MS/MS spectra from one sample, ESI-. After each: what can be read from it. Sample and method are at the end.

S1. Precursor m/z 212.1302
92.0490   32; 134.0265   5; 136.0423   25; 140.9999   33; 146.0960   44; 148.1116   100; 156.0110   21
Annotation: Formula: undetermined. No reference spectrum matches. Observed at 6.8 min. Energy setting: 30.

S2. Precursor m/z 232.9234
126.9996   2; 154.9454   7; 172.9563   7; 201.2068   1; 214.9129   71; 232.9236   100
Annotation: Likely inorganic or metal-containing ion. Observed at 6.8 min. Energy setting: 30.

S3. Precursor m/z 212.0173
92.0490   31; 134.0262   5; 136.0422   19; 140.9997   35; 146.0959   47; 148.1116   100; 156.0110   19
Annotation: Formula: undetermined. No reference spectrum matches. The spectrum may be mixed. Observed at 6.8 min. Energy setting: 30.

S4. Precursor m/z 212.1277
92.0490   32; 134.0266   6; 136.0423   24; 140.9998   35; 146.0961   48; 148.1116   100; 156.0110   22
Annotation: Mass differences fit CH2O2 + H2O to 148.1116. Formula: undetermined. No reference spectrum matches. The spectrum may be mixed. Observed at 6.8 min. Energy setting: 30.

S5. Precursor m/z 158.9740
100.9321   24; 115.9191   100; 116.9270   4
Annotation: Likely inorganic or metal-containing ion. Observed at 6.8 min. Energy setting: 30.

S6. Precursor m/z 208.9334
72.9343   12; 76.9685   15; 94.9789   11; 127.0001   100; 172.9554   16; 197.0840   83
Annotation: Ion formula probably C7H4Cl3O-. A better scan would help confirm this. Much of the strong signal is not assigned to this ion. Observed at 6.8 min. Energy setting: 30.

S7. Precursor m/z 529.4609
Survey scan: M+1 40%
267.2685   2 (C18H35O-); 269.2851   1; 311.2953   1 (C20H39O2-); 529.4609   100 (C35H61O3- (precursor))
Annotation: Ion formula probably C35H61O3-. Class: Fatty Acyls. Observed at 6.8 min. Energy setting: 30.

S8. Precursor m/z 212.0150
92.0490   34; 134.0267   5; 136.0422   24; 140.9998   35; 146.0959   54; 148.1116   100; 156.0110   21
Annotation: Formula: undetermined. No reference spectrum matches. The spectrum may be mixed. Observed at 6.8 min. Energy setting: 30.

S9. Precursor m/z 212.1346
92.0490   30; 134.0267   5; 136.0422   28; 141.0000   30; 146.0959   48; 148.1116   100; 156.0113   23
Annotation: Formula: undetermined. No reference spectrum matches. The spectrum may be mixed. Observed at 6.8 min. Energy setting: 30.

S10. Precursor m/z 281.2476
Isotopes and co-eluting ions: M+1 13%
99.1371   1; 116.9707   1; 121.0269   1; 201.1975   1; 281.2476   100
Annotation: Composition C18H33O2-; not identified further. A better scan would help confirm this. Observed at 6.8 min. Energy setting: 30.

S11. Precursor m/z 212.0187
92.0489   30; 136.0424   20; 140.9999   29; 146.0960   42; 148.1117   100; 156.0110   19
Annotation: Formula: undetermined. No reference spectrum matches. The spectrum may be mixed. Observed at 6.9 min. Energy setting: 30.

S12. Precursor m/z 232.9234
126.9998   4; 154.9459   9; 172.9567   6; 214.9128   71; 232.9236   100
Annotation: Likely inorganic or metal-containing ion. Observed at 6.9 min. Energy setting: 30.

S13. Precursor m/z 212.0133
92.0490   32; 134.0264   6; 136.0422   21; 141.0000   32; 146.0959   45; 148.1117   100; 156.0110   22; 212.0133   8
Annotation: Formula: undetermined. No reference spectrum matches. The spectrum may be mixed. Observed at 6.9 min. Energy setting: 30.

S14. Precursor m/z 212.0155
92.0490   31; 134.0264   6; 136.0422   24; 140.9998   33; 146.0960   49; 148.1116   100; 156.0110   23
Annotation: Formula: undetermined. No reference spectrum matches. The spectrum may be mixed. Observed at 6.9 min. Energy setting: 30.

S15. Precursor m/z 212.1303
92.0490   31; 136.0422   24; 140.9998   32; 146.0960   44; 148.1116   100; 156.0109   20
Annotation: Formula: undetermined. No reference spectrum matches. The spectrum may be mixed. Observed at 6.9 min. Energy setting: 30.

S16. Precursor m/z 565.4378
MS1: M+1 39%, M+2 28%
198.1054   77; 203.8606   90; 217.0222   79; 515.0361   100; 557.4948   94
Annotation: Ion formula probably C35H62ClO3-. Another ion of the same compound would help confirm this. Much of the strong signal is not assigned to this ion. Observed at 6.9 min. Energy setting: 30.

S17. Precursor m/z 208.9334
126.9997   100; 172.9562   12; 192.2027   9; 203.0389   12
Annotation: Ion formula probably C7H4Cl3O-. A better scan would help confirm this. Much of the strong signal is not assigned to this ion. Observed at 6.9 min. Energy setting: 30.

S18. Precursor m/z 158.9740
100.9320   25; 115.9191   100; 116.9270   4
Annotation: Likely inorganic or metal-containing ion. Observed at 6.9 min. Energy setting: 30.

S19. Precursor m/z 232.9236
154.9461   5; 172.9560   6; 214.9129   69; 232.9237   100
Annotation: Likely inorganic or metal-containing ion. Observed at 6.9 min. Energy setting: 30.

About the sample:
Instrument: Thermo Q Exactive Plus Orbitrap
Preparation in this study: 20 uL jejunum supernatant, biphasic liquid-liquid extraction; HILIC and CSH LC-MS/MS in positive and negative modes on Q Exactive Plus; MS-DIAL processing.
Method: CSH, negative mode
Run type: pooled QC
Sample metadata: material: Jejunum
Dataset: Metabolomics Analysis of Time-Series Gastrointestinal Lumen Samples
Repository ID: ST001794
